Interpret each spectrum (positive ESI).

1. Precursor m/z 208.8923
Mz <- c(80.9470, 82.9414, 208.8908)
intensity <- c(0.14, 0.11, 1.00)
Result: Likely inorganic or metal-containing ion. Estimated probability 0.80. RT 71 s.

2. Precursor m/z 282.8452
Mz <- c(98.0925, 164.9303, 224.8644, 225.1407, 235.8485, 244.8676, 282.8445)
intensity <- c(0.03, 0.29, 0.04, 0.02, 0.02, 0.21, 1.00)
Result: Likely inorganic or metal-containing ion. A better scan would help confirm this. Estimated probability 0.74. RT 72 s.

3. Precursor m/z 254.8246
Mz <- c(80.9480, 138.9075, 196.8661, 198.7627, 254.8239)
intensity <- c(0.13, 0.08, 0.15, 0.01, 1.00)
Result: Likely salt cluster ion: Cl4Na5+. Estimated probability 0.97. RT 72 s.

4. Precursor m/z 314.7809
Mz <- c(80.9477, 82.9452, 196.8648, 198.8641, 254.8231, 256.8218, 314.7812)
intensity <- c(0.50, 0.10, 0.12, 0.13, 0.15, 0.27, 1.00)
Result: Likely inorganic or metal-containing ion. Estimated probability 0.80. RT 72 s.

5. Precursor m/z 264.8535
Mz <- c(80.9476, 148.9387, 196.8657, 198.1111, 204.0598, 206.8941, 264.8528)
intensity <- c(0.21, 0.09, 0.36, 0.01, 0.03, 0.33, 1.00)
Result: Likely inorganic or metal-containing ion. Estimated probability 0.80. RT 75 s.

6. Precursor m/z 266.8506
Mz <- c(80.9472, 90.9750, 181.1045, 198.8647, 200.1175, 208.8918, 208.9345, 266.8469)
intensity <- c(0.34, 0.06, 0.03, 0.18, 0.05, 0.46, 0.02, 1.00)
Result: Likely inorganic or metal-containing ion. Estimated probability 0.80. RT 76 s.

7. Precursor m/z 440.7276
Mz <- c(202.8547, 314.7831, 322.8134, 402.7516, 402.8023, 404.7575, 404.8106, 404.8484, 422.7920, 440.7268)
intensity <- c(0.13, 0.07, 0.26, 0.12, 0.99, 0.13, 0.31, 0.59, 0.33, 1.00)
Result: Likely inorganic or metal-containing ion. Estimated probability 0.65. RT 76 s.

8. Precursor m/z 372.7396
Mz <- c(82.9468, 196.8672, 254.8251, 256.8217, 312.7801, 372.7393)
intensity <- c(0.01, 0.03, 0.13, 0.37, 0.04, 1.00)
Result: Likely inorganic or metal-containing ion. Estimated probability 0.80. RT 76 s.

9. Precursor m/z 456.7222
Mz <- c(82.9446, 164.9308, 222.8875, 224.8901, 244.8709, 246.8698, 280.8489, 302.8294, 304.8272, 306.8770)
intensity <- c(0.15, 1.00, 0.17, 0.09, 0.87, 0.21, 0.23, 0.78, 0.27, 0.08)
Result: Likely inorganic or metal-containing ion. Estimated probability 0.80. RT 78 s.

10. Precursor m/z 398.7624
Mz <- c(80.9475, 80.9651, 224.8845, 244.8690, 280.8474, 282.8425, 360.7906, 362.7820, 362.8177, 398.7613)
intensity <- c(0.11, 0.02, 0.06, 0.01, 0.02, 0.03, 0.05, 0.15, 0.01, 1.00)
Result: Likely inorganic or metal-containing ion. Estimated probability 0.65. RT 78 s.

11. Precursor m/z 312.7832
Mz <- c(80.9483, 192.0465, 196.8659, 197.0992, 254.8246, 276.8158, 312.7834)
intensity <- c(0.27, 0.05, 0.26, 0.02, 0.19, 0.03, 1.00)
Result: Likely inorganic or metal-containing ion. Estimated probability 0.80. RT 78 s.

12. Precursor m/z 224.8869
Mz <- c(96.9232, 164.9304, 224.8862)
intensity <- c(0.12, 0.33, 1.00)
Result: Likely inorganic or metal-containing ion. A better scan would help confirm this. Estimated probability 0.71. RT 79 s.

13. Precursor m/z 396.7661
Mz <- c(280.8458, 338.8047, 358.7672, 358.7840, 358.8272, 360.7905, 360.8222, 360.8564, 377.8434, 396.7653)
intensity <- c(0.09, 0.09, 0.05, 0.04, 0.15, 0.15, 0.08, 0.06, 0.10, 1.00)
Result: Likely inorganic or metal-containing ion. Estimated probability 0.65. RT 79 s.

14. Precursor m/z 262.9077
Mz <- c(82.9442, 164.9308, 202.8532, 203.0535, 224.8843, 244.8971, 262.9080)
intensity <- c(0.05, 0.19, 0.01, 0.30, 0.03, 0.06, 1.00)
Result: Likely inorganic or metal-containing ion. Estimated probability 0.80. RT 79 s.

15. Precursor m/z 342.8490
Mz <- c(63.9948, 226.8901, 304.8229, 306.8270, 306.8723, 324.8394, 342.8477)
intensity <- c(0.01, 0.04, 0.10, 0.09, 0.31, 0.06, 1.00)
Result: Likely inorganic or metal-containing ion. Estimated probability 0.80. RT 80 s.

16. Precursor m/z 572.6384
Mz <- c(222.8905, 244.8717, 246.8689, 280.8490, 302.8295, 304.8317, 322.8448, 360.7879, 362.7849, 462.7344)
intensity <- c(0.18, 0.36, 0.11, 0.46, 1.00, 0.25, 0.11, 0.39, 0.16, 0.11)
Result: Likely inorganic or metal-containing ion. Estimated probability 0.80. RT 80 s.

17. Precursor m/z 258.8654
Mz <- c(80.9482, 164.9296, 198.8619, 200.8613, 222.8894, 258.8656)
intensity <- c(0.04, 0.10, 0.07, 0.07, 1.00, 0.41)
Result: Likely inorganic or metal-containing ion. Estimated probability 0.80. RT 83 s.

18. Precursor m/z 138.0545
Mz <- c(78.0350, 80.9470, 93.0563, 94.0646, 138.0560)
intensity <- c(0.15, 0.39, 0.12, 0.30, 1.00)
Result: Neutral losses: CO2 to 94.0646. No formula scored well. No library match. RT 83 s.

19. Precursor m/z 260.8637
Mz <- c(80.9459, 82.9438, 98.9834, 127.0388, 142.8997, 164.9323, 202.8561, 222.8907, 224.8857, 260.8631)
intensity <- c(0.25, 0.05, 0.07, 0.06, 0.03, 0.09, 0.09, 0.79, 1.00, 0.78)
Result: Likely inorganic or metal-containing ion. Estimated probability 0.80. RT 86 s.

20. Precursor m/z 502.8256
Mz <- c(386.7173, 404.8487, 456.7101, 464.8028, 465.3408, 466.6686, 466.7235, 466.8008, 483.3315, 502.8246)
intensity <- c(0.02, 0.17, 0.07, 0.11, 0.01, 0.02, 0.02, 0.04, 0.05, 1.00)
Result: Likely inorganic or metal-containing ion. Estimated probability 0.65. RT 89 s.

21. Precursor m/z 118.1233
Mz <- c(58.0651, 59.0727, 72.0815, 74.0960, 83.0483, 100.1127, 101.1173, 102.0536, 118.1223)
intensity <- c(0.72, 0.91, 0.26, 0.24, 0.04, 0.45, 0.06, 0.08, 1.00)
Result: Likely N,N-Diethylethanolamine, CCN(CC)CCO (C6H15NO, [M+H]+). Estimated probability 0.77. RT 91 s.
Candidates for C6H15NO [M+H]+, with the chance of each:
N,N-Diethylethanolamine, CCN(CC)CCO (77%)
something else (23%)
Fragment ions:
58.0651: C3H8N+ (loss of C3H8O)
72.0815: C4H10N+ (loss of C2H6O)
74.0960: C4H12N+ (loss of C2H4O)
100.1127: C6H14N+ (loss of H2O)
118.1223: precursor

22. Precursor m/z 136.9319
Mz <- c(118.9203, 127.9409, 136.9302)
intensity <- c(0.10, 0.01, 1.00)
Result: Likely inorganic or metal-containing ion. A better scan would help confirm this. Estimated probability 0.78. RT 93 s.

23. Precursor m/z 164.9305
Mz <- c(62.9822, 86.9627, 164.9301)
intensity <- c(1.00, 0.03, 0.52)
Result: Likely inorganic or metal-containing ion. Estimated probability 0.65. RT 98 s.

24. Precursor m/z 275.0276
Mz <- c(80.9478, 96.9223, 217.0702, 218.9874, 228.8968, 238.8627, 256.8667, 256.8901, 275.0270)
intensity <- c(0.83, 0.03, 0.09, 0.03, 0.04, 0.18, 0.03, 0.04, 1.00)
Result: Likely inorganic or metal-containing ion. Estimated probability 0.80. RT 101 s.

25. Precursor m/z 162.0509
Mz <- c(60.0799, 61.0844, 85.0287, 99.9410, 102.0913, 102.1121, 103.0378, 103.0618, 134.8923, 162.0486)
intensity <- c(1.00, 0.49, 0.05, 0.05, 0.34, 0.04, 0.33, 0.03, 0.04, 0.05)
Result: No formula scored well. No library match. RT 104 s.

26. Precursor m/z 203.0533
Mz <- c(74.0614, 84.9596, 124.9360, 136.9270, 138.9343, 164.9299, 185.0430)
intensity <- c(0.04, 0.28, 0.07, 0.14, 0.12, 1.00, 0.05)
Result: Likely inorganic or metal-containing ion. A better scan would help confirm this. Estimated probability 0.78. RT 106 s.

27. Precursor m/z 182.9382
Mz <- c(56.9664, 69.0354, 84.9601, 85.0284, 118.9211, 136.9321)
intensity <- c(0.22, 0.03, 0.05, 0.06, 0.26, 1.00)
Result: Likely inorganic or metal-containing ion. Estimated probability 0.80. RT 107 s.

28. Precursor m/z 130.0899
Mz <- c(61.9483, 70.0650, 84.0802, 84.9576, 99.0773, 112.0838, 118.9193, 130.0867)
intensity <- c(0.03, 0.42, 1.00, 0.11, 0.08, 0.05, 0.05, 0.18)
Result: No formula scored well. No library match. RT 108 s.

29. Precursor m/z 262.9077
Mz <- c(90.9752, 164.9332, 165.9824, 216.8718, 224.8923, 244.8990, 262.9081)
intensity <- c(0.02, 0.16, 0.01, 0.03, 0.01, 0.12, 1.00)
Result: Likely inorganic or metal-containing ion. Estimated probability 0.80. RT 111 s.

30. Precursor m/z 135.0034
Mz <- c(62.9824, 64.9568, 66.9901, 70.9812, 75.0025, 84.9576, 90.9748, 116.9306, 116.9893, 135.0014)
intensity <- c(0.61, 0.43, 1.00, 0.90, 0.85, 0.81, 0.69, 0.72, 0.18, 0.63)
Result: Likely inorganic or metal-containing ion. Estimated probability 0.65. RT 111 s.

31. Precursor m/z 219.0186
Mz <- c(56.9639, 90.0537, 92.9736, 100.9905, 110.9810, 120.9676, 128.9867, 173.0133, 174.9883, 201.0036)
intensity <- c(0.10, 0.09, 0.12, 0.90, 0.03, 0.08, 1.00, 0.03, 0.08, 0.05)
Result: Likely calcium adduct ion: CaC6H11O6+. Estimated probability 0.86. RT 112 s.

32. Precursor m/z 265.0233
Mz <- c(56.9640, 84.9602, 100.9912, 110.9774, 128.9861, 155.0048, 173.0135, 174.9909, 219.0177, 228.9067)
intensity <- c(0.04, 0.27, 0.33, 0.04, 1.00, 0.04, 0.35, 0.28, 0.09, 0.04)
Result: Likely calcium adduct ion: CaC7H13O8+. Estimated probability 0.84. RT 113 s.

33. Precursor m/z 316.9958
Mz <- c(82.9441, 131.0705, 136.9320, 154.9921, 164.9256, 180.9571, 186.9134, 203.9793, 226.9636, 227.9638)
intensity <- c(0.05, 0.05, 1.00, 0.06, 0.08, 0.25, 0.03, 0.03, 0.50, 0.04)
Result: Likely inorganic or metal-containing ion. Estimated probability 0.80. RT 114 s.

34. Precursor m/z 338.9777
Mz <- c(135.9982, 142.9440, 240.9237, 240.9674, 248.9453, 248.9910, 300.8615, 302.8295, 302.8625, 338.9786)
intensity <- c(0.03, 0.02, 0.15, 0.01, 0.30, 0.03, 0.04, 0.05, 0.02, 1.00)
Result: Likely inorganic or metal-containing ion. Estimated probability 0.80. RT 115 s.

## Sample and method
Source: Mus musculus
Acquired on: 6545 Q-TOF LC/MS
Preparation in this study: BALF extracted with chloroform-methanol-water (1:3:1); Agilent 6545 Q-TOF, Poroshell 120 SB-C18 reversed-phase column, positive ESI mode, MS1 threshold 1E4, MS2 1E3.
Run details: health: ARDS; material: bronchoalveolar lavage fluid; latitude and longitude as deposited: 40.00 N, 83.02 W; treatment: ARDS, engineered EVs (IL4); extract: chloroform-methanol-water (1:3:1)
Project: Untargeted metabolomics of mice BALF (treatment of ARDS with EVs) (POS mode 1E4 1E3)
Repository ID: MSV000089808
